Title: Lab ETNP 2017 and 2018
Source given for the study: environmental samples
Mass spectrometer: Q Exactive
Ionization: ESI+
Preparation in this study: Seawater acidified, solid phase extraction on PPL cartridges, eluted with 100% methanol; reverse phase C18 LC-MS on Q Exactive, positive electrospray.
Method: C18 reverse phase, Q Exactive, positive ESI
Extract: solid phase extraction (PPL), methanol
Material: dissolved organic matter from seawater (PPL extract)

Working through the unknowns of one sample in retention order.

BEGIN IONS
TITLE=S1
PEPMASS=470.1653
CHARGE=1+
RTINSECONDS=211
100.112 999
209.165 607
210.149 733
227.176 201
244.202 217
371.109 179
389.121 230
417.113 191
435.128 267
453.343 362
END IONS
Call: Ion formula probably C21H28NO11+.
Peak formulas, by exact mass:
435.128: C21H23O10+ loss of H2O + NH3
210.149: C12H20NO2+
100.112: C6H14N+

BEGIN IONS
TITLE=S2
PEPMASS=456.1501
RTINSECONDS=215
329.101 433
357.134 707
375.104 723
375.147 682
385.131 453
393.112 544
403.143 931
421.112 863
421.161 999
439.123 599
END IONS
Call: The ion is C20H26NO11+.
Peak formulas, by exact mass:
439.123: C20H23O11+ loss of NH3
421.112: C20H21O10+ loss of H2O + NH3
329.101: C18H17O6+ loss of C2H9NO5

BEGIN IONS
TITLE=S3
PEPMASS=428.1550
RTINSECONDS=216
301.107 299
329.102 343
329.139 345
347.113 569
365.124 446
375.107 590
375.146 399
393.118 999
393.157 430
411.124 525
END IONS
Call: Ion C19H26NO10+, likely [M+NH4]+ of C19H22O10; structure open.
Peak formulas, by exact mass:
393.118: C19H21O9+ loss of H2O + NH3
375.107: C19H19O8+ loss of 2 H2O + NH3
365.124: C18H21O8+ loss of CH5NO2
347.113: C18H19O7+ loss of CH7NO3
329.102: C18H17O6+ loss of CH9NO4
301.107: C17H17O5+ loss of C2H9NO5

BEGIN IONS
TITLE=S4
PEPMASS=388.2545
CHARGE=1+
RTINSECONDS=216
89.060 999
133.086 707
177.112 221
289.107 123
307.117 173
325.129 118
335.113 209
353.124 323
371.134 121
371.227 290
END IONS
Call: [M+NH4]+ of C16H34O9; best candidate, uncertain: Octaethylene glycol, OCCOCCOCCOCCOCCOCCOCCOCCO. Class: Organooxygen compounds.
Peak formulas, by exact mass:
371.227: C16H35O9+ loss of NH3
177.112: C8H17O4+
133.086: C6H13O3+
89.060: C4H9O2+
Chance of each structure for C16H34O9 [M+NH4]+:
Octaethylene glycol, OCCOCCOCCOCCOCCOCCOCCOCCO (0.60)
not listed (0.40)

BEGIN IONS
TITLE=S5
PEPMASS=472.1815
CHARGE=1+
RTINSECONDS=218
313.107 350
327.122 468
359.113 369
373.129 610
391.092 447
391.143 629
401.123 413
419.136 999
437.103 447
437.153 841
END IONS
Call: Ion C21H30NO11+, likely [M+NH4]+ of C21H26O11; structure open.

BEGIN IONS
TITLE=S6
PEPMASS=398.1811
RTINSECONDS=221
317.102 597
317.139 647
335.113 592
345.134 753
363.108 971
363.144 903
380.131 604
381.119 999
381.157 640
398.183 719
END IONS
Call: The ion is C19H28NO8+.
Peak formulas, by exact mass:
398.183: precursor
363.144: C19H23O7+ loss of H2O + NH3
345.134: C19H21O6+ loss of 2 H2O + NH3
335.113: C17H19O7+ loss of C2H9NO
317.139: C18H21O5+ loss of CH7NO3
317.102: C17H17O6+ loss of C2H11NO2

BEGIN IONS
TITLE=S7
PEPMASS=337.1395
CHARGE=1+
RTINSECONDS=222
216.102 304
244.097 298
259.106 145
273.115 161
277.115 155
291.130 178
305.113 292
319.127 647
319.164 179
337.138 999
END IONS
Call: Ion formula probably C16H21N2O6+.
Peak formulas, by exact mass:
337.138: precursor
305.113: C15H17N2O5+ loss of CH4O
259.106: C11H17NO6+•
244.097: C14H14NO3+ loss of C2H7NO3
216.102: C13H14NO2+ loss of C3H7NO4

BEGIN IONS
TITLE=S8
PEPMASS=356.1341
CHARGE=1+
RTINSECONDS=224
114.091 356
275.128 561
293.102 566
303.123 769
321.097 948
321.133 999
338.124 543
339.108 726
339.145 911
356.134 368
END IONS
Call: The ion is C16H22NO8+.
Peak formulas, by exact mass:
356.134: precursor
339.108: C16H19O8+ loss of NH3
338.124: C16H20NO7+ loss of H2O
321.097: C16H17O7+ loss of H2O + NH3
293.102: C15H17O6+ loss of CH5NO2

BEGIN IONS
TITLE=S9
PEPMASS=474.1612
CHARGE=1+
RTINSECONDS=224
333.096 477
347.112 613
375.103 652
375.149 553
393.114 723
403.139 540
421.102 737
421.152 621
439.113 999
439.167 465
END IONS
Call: Ion C20H28NO12+, likely [M+NH4]+ of C20H24O12; structure open. A better scan would help confirm this.
Peak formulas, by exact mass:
347.112: C18H19O7+ loss of C2H9NO5
333.096: C17H17O7+ loss of C3H11NO5

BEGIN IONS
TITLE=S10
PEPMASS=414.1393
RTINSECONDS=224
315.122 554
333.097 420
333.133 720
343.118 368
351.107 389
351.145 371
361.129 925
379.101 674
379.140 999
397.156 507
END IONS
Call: Ion C18H24NO10+, likely [M+NH4]+ of C18H20O10; structure open.
Peak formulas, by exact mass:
379.101: C18H19O9+ loss of H2O + NH3
351.107: C17H19O8+ loss of CH5NO2
333.097: C17H17O7+ loss of CH7NO3

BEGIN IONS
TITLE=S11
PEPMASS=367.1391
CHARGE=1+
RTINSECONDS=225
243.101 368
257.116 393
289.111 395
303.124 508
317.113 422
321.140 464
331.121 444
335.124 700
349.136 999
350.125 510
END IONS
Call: Neutral losses: CH2O2 + H2O to 303.124.

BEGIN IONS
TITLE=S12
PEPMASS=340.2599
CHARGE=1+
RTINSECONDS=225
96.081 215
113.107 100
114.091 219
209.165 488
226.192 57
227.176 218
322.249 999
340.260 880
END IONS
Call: [M+H]+ of C18H33N3O3, probably O=C1CCCCCNC(=O)CCCCCNC(=O)CCCCCN1. Class: Lactams.
Peak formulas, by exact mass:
340.260: precursor
322.249: C18H32N3O2+ loss of H2O
227.176: C12H23N2O2+ loss of C6H11NO
226.192: C12H24N3O+ loss of C6H10O2
209.165: C12H21N2O+ loss of C6H13NO2
114.091: C6H12NO+
113.107: C6H13N2+
96.081: C6H10N+
Chance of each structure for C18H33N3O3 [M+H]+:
O=C1CCCCCNC(=O)CCCCCNC(=O)CCCCCN1 (0.75)
not listed (0.25)

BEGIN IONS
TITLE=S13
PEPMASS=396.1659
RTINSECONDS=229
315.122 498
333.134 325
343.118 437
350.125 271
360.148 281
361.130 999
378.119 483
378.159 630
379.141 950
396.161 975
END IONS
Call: Neutral losses: C2H6O to 350.125.

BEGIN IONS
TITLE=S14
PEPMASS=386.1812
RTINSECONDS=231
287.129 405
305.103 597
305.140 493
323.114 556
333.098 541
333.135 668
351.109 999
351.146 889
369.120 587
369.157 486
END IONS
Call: Ion C18H28NO8+, likely [M+NH4]+ of C18H24O8; structure open.

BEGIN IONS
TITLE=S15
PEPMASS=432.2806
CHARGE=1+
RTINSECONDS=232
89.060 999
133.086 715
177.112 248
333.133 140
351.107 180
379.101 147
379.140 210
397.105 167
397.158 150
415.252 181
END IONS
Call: Likely Nonaethylene glycol, OCCOCCOCCOCCOCCOCCOCCOCCOCCO or a close isomer (C18H38O10, [M+NH4]+). Class: Organooxygen compounds.
Peak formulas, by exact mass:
415.252: C18H39O10+ loss of NH3
177.112: C8H17O4+
133.086: C6H13O3+
89.060: C4H9O2+
Chance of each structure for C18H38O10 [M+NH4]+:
Nonaethylene glycol, OCCOCCOCCOCCOCCOCCOCCOCCOCCO (0.45)
not listed (0.55)
